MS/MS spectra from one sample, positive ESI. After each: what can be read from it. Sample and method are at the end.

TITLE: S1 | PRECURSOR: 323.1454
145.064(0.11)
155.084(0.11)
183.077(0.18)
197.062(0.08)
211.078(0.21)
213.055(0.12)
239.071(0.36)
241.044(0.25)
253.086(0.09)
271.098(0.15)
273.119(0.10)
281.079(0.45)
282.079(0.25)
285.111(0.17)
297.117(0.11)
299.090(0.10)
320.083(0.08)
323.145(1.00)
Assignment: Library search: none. No confident formula. RT = 540 s

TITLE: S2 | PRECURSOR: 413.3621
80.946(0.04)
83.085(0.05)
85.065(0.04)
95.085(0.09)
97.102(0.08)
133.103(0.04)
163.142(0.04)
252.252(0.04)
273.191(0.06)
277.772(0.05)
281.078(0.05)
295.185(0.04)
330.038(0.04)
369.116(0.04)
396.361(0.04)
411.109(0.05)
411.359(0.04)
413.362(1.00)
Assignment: Ion formula probably C25H49O4+. RT = 551 s

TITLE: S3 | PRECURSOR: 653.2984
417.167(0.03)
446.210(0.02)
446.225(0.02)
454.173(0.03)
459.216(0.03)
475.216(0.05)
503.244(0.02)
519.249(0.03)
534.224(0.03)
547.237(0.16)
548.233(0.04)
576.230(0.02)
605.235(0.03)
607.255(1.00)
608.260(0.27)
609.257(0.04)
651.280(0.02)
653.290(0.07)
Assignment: C37H41N4O7+; most likely C37H40N4O7 as [M+H]+. No structure assigned. RT = 549 s

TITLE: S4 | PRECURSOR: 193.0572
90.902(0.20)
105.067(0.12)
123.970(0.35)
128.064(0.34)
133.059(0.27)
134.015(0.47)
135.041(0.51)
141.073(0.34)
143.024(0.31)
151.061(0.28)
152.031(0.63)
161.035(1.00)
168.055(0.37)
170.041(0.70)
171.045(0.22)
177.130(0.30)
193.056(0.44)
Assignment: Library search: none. No confident formula. RT = 549 s

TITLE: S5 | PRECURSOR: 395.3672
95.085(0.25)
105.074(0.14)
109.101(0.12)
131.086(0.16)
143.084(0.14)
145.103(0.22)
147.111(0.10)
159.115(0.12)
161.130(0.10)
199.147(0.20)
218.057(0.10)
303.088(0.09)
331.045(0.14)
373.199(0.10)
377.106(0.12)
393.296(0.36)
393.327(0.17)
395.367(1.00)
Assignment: Ion formula probably C29H47+. The call may need more than this one scan. RT = 548 s

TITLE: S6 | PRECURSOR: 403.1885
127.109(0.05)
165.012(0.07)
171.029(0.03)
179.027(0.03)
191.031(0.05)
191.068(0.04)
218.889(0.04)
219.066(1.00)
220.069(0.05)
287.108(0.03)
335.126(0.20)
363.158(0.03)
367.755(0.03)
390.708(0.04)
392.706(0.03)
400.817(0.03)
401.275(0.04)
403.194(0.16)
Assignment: Ion formula probably C24H28NaO4+. A better scan would help confirm this. RT = 552 s

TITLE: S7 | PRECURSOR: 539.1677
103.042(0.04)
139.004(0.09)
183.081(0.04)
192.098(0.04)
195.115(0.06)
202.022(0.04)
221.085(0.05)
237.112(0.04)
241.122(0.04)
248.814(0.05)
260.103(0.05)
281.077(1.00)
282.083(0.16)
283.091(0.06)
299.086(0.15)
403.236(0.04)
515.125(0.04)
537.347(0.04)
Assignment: Ion formula probably C30H28NaO8+. RT = 542 s.
Peak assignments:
281.077 C15H14NaO4+
195.115 C15H15+

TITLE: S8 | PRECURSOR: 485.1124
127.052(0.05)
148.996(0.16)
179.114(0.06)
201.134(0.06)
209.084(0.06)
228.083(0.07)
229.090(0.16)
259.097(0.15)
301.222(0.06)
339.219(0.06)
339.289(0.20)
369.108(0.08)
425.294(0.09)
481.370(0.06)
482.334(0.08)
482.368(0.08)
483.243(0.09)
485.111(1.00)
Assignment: Ion formula probably C23H21F3N2NaO3S+. This ion alone may not settle the call. RT = 541 s

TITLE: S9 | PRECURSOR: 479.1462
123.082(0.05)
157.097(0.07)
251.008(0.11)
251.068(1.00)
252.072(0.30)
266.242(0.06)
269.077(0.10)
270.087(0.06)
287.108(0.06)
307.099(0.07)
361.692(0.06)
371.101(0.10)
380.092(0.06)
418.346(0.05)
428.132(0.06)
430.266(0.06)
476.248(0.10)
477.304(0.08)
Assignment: The ion is C28H24NaO6+. A better scan would help confirm this. RT = 546 s.
Peak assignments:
269.077 C14H14NaO4+
251.068 C14H12NaO3+

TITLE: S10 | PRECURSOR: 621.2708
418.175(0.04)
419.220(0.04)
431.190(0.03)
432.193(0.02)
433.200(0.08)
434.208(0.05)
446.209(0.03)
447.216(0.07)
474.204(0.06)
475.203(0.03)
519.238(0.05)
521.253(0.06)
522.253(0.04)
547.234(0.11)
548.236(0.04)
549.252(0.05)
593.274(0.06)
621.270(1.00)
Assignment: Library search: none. No confident formula. Neutral losses: CO to 593.274. RT = 551 s

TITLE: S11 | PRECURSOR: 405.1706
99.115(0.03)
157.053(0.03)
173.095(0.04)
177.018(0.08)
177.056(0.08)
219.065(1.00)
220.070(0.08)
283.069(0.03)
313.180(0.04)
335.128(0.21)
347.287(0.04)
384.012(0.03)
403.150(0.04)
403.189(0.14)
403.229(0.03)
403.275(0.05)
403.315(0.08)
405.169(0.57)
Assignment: Ion formula probably C25H25O5+. A better scan would help confirm this. RT = 554 s.
Peak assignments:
405.169 C25H25O5+ (precursor)
219.065 C12H11O4+
177.018 C9H5O4+
173.095 C12H13O+

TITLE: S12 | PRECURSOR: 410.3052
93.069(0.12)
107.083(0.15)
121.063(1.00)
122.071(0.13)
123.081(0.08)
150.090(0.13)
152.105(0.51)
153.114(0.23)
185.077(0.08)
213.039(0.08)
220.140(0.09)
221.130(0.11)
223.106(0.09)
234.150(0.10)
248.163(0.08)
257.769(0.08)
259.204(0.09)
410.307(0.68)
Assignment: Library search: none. No confident formula. By mass alone: 122.071 C6H8N3+, 93.069 C7H9+. RT = 539 s

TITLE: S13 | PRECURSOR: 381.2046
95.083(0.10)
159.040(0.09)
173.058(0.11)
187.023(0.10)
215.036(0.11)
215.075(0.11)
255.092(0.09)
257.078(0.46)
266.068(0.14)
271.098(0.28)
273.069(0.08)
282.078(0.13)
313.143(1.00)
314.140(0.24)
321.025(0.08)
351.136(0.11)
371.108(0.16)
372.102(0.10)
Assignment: Ion formula probably C24H29O4+. A better scan would help confirm this. RT = 546 s

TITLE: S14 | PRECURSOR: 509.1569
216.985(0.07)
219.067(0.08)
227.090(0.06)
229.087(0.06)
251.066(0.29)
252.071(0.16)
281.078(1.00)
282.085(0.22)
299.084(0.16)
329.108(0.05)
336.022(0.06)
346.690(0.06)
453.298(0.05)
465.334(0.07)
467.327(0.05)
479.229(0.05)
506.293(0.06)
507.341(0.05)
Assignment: C29H26NaO7+; most likely C29H26O7 as [M+Na]+. No structure assigned. A better scan would help confirm this. RT = 542 s.
Peak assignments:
282.085 C15H15NaO4+•
281.078 C15H14NaO4+
227.090 C11H15O5+

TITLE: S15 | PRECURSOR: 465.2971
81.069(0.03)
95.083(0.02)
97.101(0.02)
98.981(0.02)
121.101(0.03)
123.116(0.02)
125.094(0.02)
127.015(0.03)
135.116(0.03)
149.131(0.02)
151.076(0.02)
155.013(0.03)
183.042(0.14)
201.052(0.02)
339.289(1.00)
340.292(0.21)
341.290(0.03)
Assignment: C23H46O7P+; most likely C23H45O7P as [M+H]+. No structure assigned. RT = 538 s

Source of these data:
Sample origin: Citrus sinensis
MS platform: maXis 4G
Preparation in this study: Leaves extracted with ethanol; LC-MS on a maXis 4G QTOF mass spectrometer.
Material: leaf
Extract: ethanol
Method: maXis 4G LC-MS
Project: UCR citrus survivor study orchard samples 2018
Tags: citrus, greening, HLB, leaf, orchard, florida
